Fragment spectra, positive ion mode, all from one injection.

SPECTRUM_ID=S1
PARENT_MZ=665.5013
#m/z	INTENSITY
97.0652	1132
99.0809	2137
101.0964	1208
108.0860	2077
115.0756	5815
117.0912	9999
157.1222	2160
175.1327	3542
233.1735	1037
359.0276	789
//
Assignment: Small ions: 117.0912 C6H13O2+, 115.0756 C6H11O2+, 101.0964 C6H13O+, 99.0809 C6H11O+, 97.0652 C6H9O+. RT = 4394 s

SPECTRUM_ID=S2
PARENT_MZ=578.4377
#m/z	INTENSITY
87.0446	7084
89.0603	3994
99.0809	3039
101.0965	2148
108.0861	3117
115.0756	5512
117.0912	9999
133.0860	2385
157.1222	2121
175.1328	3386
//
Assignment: Small ions: 117.0912 C6H13O2+, 115.0756 C6H11O2+, 101.0965 C6H13O+, 99.0809 C6H11O+, 89.0603 C4H9O2+, 87.0446 C4H7O2+. Often a marker: 89.0603 (polyethylene glycol unit); isomers are possible. RT = 4395 s

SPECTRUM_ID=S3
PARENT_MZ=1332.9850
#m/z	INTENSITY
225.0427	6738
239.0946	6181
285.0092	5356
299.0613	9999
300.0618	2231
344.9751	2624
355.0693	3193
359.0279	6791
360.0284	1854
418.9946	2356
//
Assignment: Likely siloxane background ion. Estimated probability 0.95. RT = 4395 s

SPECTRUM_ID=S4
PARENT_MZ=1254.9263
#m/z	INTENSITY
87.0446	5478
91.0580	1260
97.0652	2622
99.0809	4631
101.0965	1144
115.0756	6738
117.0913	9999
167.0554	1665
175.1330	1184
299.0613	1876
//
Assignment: Small ions: 117.0913 C6H13O2+, 115.0756 C6H11O2+, 101.0965 C6H13O+, 99.0809 C6H11O+, 97.0652 C6H9O+, 87.0446 C4H7O2+. RT = 4396 s

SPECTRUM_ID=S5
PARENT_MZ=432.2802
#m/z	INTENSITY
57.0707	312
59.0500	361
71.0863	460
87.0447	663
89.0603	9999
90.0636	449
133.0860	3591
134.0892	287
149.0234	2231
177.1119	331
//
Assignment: Small ions: 89.0603 C4H9O2+, 87.0447 C4H7O2+. Often a marker: 89.0603 (polyethylene glycol unit); isomers are possible. RT = 4397 s

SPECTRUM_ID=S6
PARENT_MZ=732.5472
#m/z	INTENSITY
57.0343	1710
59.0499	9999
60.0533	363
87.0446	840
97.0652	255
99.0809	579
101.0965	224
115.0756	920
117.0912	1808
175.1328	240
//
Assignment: Small ions: 117.0912 C6H13O2+, 115.0756 C6H11O2+, 99.0809 C6H11O+, 87.0446 C4H7O2+, 59.0499 C3H7O+, 57.0343 C3H5O+. RT = 4398 s

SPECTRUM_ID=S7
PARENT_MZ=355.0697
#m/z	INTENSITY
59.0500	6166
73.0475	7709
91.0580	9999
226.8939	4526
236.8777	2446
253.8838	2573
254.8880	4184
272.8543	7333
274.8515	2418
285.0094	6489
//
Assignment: Small ions: 59.0500 C3H7O+. RT = 4398 s

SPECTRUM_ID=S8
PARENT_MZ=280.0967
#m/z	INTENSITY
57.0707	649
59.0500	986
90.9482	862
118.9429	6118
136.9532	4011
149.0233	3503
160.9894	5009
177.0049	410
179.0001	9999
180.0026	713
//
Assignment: Small ions: 59.0500 C3H7O+, 57.0707 C4H9+. RT = 4398 s

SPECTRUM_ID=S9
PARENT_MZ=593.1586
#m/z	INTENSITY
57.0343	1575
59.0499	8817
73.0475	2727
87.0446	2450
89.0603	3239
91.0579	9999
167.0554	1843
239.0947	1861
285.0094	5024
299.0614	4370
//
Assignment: Likely siloxane background ion. Estimated probability 0.95. RT = 4398 s

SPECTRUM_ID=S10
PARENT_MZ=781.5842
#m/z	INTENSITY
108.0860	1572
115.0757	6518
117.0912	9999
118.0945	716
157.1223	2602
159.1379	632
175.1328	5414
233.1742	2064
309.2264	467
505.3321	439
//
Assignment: Small ions: 117.0912 C6H13O2+, 115.0757 C6H11O2+. RT = 4398 s

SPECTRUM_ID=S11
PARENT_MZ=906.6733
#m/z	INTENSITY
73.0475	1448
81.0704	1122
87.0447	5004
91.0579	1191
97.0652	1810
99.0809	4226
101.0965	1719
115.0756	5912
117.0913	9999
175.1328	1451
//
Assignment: Small ions: 117.0913 C6H13O2+, 115.0756 C6H11O2+, 101.0965 C6H13O+, 99.0809 C6H11O+, 97.0652 C6H9O+, 87.0447 C4H7O2+, 81.0704 C6H9+. RT = 4398 s

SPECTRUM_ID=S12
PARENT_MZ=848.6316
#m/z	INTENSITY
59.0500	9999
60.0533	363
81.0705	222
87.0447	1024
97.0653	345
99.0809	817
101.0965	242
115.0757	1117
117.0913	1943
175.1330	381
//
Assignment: Small ions: 117.0913 C6H13O2+, 115.0757 C6H11O2+, 99.0809 C6H11O+, 87.0447 C4H7O2+, 59.0500 C3H7O+. RT = 4399 s

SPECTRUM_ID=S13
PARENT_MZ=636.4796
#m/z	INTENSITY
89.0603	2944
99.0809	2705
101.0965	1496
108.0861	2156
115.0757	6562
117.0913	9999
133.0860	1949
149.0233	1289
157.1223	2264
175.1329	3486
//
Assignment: Small ions: 117.0913 C6H13O2+, 115.0757 C6H11O2+, 101.0965 C6H13O+, 99.0809 C6H11O+, 89.0603 C4H9O2+. Often a marker: 89.0603 (polyethylene glycol unit); isomers are possible. RT = 4400 s

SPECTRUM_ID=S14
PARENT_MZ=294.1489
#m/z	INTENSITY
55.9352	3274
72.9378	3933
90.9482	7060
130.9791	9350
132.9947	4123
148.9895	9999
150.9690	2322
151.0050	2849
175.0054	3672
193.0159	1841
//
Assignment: Unassigned. RT = 4400 s

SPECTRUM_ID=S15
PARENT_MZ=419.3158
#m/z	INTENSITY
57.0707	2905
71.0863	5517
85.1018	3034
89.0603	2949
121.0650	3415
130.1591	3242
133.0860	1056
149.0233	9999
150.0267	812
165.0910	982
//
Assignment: Small ions: 130.1591 C8H20N+, 121.0650 C8H9O+, 89.0603 C4H9O2+, 85.1018 C6H13+, 71.0863 C5H11+, 57.0707 C4H9+. Often a marker: 89.0603 (polyethylene glycol unit); isomers are possible. RT = 4400 s

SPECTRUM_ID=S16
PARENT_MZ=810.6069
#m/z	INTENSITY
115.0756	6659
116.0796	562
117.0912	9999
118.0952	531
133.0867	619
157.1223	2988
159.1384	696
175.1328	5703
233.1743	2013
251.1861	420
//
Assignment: Small ions: 159.1384 C9H19O2+, 133.0867 C6H13O3+, 117.0912 C6H13O2+, 115.0756 C6H11O2+. RT = 4401 s

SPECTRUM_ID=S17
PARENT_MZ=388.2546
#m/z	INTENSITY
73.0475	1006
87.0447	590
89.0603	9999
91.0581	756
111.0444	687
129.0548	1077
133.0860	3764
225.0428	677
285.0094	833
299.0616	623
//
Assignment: Small ions: 129.0548 C6H9O3+, 111.0444 C6H7O2+, 89.0603 C4H9O2+, 87.0447 C4H7O2+. Often a marker: 89.0603 (polyethylene glycol unit); isomers are possible. RT = 4401 s

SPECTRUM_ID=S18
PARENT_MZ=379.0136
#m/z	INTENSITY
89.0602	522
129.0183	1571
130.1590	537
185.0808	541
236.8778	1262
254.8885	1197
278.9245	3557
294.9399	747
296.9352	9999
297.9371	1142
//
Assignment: Small ions: 130.1590 C8H20N+, 89.0602 C4H9O2+. RT = 4401 s

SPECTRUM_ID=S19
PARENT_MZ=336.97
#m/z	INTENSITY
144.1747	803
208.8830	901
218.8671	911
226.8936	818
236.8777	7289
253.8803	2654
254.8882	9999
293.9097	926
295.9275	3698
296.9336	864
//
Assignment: Unassigned. RT = 4401 s

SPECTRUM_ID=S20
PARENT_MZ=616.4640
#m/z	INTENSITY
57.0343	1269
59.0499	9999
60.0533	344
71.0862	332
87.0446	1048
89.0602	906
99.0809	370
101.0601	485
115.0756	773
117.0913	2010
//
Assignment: Small ions: 117.0913 C6H13O2+, 115.0756 C6H11O2+, 89.0602 C4H9O2+, 87.0446 C4H7O2+, 59.0499 C3H7O+, 57.0343 C3H5O+. RT = 4401 s

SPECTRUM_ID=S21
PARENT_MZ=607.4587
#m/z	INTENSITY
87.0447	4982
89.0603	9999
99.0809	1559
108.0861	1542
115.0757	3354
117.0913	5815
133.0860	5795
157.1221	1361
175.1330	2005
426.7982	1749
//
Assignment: Small ions: 117.0913 C6H13O2+, 115.0757 C6H11O2+, 99.0809 C6H11O+, 89.0603 C4H9O2+, 87.0447 C4H7O2+. Often a marker: 89.0603 (polyethylene glycol unit); isomers are possible. RT = 4402 s

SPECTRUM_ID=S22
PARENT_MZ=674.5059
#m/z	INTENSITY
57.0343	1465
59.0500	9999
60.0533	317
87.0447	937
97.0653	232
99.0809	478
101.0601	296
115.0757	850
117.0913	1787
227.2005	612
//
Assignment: Small ions: 117.0913 C6H13O2+, 115.0757 C6H11O2+, 87.0447 C4H7O2+, 59.0500 C3H7O+, 57.0343 C3H5O+. RT = 4402 s

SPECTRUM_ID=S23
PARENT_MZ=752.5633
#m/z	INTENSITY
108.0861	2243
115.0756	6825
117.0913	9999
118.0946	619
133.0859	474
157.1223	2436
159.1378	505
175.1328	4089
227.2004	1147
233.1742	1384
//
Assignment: Small ions: 117.0913 C6H13O2+, 115.0756 C6H11O2+. RT = 4403 s

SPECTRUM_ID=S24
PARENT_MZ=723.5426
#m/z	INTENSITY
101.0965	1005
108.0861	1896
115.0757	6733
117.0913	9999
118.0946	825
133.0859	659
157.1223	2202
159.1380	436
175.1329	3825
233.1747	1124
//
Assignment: Small ions: 117.0913 C6H13O2+, 115.0757 C6H11O2+, 101.0965 C6H13O+. RT = 4404 s

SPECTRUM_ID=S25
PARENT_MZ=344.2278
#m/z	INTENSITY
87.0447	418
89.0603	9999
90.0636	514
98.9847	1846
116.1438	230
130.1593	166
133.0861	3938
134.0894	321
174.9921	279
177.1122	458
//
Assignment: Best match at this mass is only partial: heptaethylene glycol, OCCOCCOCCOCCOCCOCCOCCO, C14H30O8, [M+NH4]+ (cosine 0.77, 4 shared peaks). Small ions: 133.0861 C6H13O3+, 89.0603 C4H9O2+. Often a marker: 133.0861 (polyethylene glycol unit), 89.0603 (polyethylene glycol unit); isomers are possible. RT = 4404 s

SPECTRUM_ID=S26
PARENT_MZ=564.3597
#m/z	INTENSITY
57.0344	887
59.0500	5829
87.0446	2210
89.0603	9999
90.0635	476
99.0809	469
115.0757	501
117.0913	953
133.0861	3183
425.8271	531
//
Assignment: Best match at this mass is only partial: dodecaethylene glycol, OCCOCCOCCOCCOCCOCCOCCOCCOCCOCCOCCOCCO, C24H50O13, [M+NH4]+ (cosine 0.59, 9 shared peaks). Small ions: 117.0913 C6H13O2+, 115.0757 C6H11O2+, 89.0603 C4H9O2+, 87.0446 C4H7O2+, 59.0500 C3H7O+. Often a marker: 89.0603 (polyethylene glycol unit); isomers are possible. RT = 4404 s

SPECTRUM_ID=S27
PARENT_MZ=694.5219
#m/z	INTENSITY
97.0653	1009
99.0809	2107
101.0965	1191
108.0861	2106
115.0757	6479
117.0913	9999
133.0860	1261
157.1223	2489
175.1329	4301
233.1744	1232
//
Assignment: Small ions: 117.0913 C6H13O2+, 115.0757 C6H11O2+, 101.0965 C6H13O+, 99.0809 C6H11O+, 97.0653 C6H9O+. RT = 4405 s

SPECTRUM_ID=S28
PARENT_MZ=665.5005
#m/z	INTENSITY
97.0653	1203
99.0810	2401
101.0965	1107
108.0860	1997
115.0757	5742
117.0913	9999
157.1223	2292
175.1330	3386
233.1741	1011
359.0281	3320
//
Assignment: Small ions: 117.0913 C6H13O2+, 115.0757 C6H11O2+, 101.0965 C6H13O+, 99.0810 C6H11O+, 97.0653 C6H9O+. RT = 4405 s

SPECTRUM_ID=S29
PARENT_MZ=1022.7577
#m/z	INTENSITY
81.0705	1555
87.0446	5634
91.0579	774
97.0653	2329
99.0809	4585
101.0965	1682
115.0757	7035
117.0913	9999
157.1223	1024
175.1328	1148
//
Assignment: Small ions: 117.0913 C6H13O2+, 115.0757 C6H11O2+, 101.0965 C6H13O+, 99.0809 C6H11O+, 97.0653 C6H9O+, 87.0446 C4H7O2+, 81.0705 C6H9+. RT = 4405 s

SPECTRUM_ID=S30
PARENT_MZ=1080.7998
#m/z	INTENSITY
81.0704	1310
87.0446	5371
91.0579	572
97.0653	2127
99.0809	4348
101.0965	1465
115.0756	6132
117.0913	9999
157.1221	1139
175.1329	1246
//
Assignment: Small ions: 117.0913 C6H13O2+, 115.0756 C6H11O2+, 101.0965 C6H13O+, 99.0809 C6H11O+, 97.0653 C6H9O+, 87.0446 C4H7O2+, 81.0704 C6H9+. RT = 4406 s

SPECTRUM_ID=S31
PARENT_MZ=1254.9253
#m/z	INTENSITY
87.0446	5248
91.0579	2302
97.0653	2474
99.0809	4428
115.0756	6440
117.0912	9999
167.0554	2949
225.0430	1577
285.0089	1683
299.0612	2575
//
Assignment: Small ions: 117.0912 C6H13O2+, 115.0756 C6H11O2+, 99.0809 C6H11O+, 97.0653 C6H9O+, 87.0446 C4H7O2+. RT = 4406 s

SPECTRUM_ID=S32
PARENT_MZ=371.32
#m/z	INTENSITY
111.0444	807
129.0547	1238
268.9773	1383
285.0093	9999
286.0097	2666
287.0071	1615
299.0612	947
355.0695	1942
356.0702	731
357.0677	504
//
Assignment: Small ions: 129.0547 C6H9O3+, 111.0444 C6H7O2+. RT = 4407 s

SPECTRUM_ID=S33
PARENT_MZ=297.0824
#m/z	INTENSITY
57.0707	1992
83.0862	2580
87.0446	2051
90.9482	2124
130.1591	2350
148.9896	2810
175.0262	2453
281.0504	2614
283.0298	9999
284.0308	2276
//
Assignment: Small ions: 87.0446 C4H7O2+, 83.0862 C6H11+, 57.0707 C4H9+. RT = 4407 s

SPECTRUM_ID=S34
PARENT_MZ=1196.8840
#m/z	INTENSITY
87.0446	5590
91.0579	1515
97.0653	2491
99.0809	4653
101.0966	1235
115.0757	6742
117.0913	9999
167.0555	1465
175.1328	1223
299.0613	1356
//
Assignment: Small ions: 117.0913 C6H13O2+, 115.0757 C6H11O2+, 101.0966 C6H13O+, 99.0809 C6H11O+, 97.0653 C6H9O+, 87.0446 C4H7O2+. RT = 4407 s

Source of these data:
Organism or sample type: Theonella swinhoei
Instrument: Q Exactive
Preparation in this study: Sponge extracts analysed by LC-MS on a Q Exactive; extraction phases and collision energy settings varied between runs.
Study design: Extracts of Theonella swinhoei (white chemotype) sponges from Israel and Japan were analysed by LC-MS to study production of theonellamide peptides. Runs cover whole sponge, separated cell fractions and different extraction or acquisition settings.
Data set: Theonella swinhoei (white chemotype)
Accession: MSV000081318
